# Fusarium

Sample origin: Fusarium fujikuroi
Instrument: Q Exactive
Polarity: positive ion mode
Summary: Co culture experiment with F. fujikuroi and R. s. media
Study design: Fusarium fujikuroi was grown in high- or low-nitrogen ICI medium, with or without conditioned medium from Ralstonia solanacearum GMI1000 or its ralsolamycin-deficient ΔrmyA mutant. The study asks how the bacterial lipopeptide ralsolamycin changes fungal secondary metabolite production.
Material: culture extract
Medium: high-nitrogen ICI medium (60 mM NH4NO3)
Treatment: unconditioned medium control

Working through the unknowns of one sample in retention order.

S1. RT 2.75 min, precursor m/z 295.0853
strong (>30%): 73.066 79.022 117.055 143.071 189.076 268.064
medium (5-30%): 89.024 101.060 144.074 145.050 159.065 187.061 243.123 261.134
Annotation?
By mass alone: 117.055 C5H9O3+, 101.060 C5H9O2+, 89.024 C3H5O3+. Formula candidates: C11H19O7S+ (66% of fragment height). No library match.

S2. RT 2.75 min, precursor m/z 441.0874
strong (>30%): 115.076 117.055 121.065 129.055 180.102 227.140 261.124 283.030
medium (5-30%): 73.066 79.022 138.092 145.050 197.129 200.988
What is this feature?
By mass alone: 138.092 C8H12NO+, 129.055 C6H9O3+, 121.065 C8H9O+, 117.055 C5H9O3+, 115.076 C6H11O2+, 73.066 C4H9O+. Formula: undetermined. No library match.

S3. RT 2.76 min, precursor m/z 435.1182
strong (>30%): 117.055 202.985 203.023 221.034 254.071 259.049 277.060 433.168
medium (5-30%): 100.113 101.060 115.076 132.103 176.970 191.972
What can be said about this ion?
By mass alone: 132.103 C6H14NO2+, 117.055 C5H9O3+, 115.076 C6H11O2+, 101.060 C5H9O2+, 100.113 C6H14N+. Formula candidates: C15H23N4O9S+ (83% of fragment height). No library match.

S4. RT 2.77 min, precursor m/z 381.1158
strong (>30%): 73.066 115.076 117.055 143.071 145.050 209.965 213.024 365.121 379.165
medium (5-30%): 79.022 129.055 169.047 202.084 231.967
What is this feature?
By mass alone: 129.055 C6H9O3+, 117.055 C5H9O3+, 115.076 C6H11O2+. Formula: undetermined. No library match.

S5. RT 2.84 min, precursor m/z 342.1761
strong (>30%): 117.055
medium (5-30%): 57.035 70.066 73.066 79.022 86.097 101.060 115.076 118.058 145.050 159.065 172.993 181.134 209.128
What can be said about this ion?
By mass alone: 117.055 C5H9O3+, 115.076 C6H11O2+, 101.060 C5H9O2+, 86.097 C5H12N+, 73.066 C4H9O+. Formula candidates: C13H28NO9+ (60% of fragment height). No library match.

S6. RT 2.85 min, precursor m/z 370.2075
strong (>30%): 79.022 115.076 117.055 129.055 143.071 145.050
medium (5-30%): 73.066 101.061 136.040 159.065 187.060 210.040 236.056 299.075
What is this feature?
By mass alone: 129.055 C6H9O3+, 117.055 C5H9O3+, 115.076 C6H11O2+, 101.061 C5H9O2+. Formula: undetermined. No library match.

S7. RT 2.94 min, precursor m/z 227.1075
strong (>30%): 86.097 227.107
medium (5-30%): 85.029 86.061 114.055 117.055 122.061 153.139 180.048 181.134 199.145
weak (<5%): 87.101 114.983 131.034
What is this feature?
By mass alone: 153.139 C9H17N2+, 86.097 C5H12N+. Often a marker: 86.097 (leucine or isoleucine immonium); isomers are possible. Formula: undetermined. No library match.

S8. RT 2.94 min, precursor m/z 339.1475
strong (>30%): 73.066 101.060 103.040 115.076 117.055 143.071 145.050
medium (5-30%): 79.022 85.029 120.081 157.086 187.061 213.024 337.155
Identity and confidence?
By mass alone: 120.081 C8H10N+, 117.055 C5H9O3+, 115.076 C6H11O2+, 103.040 C4H7O3+, 101.060 C5H9O2+, 85.029 C4H5O2+, 73.066 C4H9O+. Often a marker: 120.081 (phenylalanine immonium); isomers are possible. Formula candidates: C14H27O7S+ (70% of fragment height). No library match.

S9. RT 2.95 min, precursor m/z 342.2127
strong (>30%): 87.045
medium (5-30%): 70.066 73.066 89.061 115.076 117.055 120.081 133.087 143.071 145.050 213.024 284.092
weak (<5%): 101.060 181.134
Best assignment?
Tentative composition C14H32NO8+.
Peak assignments: 145.050 C6H9O4+; 133.087 C6H13O3+; 120.081 C8H10N+; 117.055 C5H9O3+; 115.076 C6H11O2+; 101.060 C5H9O2+; 89.061 C4H9O2+; 87.045 C4H7O2+; 73.066 C4H9O+; 70.066 C4H8N+

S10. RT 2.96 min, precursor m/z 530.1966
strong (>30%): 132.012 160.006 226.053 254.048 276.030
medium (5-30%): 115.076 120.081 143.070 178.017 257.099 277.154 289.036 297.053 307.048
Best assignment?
By mass alone: 120.081 C8H10N+, 115.076 C6H11O2+. Formula: undetermined. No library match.

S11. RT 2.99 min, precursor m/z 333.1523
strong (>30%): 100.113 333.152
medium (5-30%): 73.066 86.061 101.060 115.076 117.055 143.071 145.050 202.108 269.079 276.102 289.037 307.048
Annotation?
By mass alone: 117.055 C5H9O3+, 115.076 C6H11O2+, 101.060 C5H9O2+, 100.113 C6H14N+, 86.061 C4H8NO+, 73.066 C4H9O+. Formula: undetermined. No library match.

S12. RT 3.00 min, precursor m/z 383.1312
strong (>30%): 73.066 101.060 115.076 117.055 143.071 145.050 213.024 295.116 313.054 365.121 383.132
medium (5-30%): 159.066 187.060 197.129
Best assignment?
By mass alone: 117.055 C5H9O3+, 115.076 C6H11O2+, 101.060 C5H9O2+. Formula: undetermined. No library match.

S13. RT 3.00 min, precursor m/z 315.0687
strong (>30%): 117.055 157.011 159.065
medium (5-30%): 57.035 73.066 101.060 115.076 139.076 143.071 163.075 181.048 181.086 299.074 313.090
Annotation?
Tentative composition C11H16NaO9+. Another ion of the same compound would help confirm this.
Peak assignments: 181.048 C7H10NaO4+; 163.075 C10H11O2+; 159.065 C7H11O4+; 157.011 C4H6NaO5+; 139.076 C8H11O2+; 117.055 C5H9O3+; 115.076 C6H11O2+; 101.060 C5H9O2+; 73.066 C4H9O+; 57.035 C3H5O+

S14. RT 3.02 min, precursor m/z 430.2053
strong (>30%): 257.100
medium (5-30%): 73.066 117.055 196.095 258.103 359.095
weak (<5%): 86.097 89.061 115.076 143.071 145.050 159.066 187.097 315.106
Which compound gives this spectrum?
By mass alone: 117.055 C5H9O3+, 73.066 C4H9O+. Formula: undetermined. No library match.

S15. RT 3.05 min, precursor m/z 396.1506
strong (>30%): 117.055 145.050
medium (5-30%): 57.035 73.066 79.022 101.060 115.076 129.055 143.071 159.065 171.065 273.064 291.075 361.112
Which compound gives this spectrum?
By mass alone: 129.055 C6H9O3+, 117.055 C5H9O3+, 115.076 C6H11O2+, 101.060 C5H9O2+. Formula: undetermined. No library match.

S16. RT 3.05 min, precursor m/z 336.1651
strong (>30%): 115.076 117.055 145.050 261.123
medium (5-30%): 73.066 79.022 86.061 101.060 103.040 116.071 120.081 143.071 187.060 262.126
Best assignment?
Tentative composition C14H26NO8+. The call may need more than this one scan.
Peak assignments: 187.060 C8H11O5+; 145.050 C6H9O4+; 117.055 C5H9O3+; 115.076 C6H11O2+; 103.040 C4H7O3+; 101.060 C5H9O2+; 73.066 C4H9O+

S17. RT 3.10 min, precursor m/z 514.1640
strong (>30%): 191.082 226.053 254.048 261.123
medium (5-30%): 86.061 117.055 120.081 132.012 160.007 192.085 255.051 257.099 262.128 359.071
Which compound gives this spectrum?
By mass alone: 120.081 C8H10N+, 117.055 C5H9O3+, 86.061 C4H8NO+. Often a marker: 120.081 (phenylalanine immonium); isomers are possible. Formula candidates: C25H28N3O7S+ (98% of fragment height). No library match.

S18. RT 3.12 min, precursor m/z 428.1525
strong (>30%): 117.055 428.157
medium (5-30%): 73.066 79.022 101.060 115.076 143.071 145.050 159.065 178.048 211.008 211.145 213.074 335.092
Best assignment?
Formula candidates: C23H26NO5S+ (82% of fragment height). If right, neutral C23H25NO5S, [M+H]+. Under C23H26NO5S+: assigned ions: 335.092 C20H15O5+, 213.074 C14H13S+, 159.065 C7H11O4+, 145.050 C6H9O4+, 117.055 C5H9O3+, 115.076 C6H11O2+, 101.060 C5H9O2+, 79.022 C2H7OS+, 73.066 C4H9O+. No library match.

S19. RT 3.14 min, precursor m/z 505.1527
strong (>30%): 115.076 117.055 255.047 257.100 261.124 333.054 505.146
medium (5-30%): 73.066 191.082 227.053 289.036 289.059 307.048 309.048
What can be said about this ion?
By mass alone: 117.055 C5H9O3+, 115.076 C6H11O2+, 73.066 C4H9O+. Formula: undetermined. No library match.

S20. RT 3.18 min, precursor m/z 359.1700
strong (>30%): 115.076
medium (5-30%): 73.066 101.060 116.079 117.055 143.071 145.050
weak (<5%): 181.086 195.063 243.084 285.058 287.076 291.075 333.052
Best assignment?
By mass alone: 117.055 C5H9O3+, 115.076 C6H11O2+, 101.060 C5H9O2+. Formula candidates: C17H27O8+ (61% of fragment height). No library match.

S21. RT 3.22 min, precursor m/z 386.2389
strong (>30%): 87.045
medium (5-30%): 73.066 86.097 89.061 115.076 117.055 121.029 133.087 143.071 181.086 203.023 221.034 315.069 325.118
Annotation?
By mass alone: 133.087 C6H13O3+, 117.055 C5H9O3+, 115.076 C6H11O2+, 89.061 C4H9O2+, 87.045 C4H7O2+, 86.097 C5H12N+. Often a marker: 89.061 (polyethylene glycol unit); isomers are possible. Formula candidates: C16H36NO9+ (63% of fragment height). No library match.

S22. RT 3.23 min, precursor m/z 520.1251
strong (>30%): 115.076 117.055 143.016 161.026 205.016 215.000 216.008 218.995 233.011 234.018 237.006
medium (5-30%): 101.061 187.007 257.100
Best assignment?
By mass alone: 117.055 C5H9O3+, 115.076 C6H11O2+, 101.061 C5H9O2+. Formula: undetermined. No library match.

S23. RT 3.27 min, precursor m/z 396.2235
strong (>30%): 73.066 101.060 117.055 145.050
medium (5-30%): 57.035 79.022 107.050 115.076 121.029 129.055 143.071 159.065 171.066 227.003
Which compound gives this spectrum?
By mass alone: 129.055 C6H9O3+, 117.055 C5H9O3+, 115.076 C6H11O2+, 107.050 C7H7O+, 101.060 C5H9O2+. Formula: undetermined. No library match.

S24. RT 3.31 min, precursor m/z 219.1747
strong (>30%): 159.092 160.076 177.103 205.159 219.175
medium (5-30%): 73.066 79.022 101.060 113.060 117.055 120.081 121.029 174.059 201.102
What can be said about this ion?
By mass alone: 73.066 C4H9O+. Formula: undetermined. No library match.

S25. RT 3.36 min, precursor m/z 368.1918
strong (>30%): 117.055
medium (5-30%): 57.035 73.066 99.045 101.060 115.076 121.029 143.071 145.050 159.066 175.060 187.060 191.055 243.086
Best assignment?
By mass alone: 117.055 C5H9O3+, 115.076 C6H11O2+, 101.060 C5H9O2+, 99.045 C5H7O2+. Formula candidates: C15H30NO9+ (74% of fragment height). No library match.

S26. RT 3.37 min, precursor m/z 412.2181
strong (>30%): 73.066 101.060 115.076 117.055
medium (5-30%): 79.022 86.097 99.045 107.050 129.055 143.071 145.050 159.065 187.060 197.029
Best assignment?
Formula candidates: C17H34NO10+ (83% of fragment height). Under C17H34NO10+: main product ions: 197.029 C5H9O8+, 187.060 C8H11O5+, 159.065 C7H11O4+, 145.050 C6H9O4+, 129.055 C6H9O3+, 117.055 C5H9O3+, 115.076 C6H11O2+, 107.050 C7H7O+, 101.060 C5H9O2+, 99.045 C5H7O2+, 73.066 C4H9O+. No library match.

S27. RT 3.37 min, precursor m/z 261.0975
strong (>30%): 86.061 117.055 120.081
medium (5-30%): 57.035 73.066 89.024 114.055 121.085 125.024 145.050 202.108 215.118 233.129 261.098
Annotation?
Tentative composition C12H13N4O3+. The call may need more than this one scan.
Peak assignments: 261.098 precursor; 125.024 C6H5O3+; 120.081 C8H10N+; 117.055 C5H9O3+; 114.055 C5H8NO2+; 89.024 C3H5O3+; 86.061 C4H8NO+; 73.066 C4H9O+; 57.035 C3H5O+

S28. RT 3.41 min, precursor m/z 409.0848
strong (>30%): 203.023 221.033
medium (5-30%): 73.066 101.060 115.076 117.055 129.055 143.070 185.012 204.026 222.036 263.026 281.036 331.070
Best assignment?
By mass alone: 129.055 C6H9O3+, 117.055 C5H9O3+, 115.076 C6H11O2+, 101.060 C5H9O2+. Formula: undetermined. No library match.

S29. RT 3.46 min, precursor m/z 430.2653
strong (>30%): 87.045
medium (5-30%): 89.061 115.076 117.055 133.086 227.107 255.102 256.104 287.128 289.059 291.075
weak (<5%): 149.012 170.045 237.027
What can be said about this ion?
By mass alone: 133.086 C6H13O3+, 117.055 C5H9O3+, 115.076 C6H11O2+, 89.061 C4H9O2+, 87.045 C4H7O2+. Often a marker: 89.061 (polyethylene glycol unit); isomers are possible. Formula candidates: C18H40NO10+ (68% of fragment height). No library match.
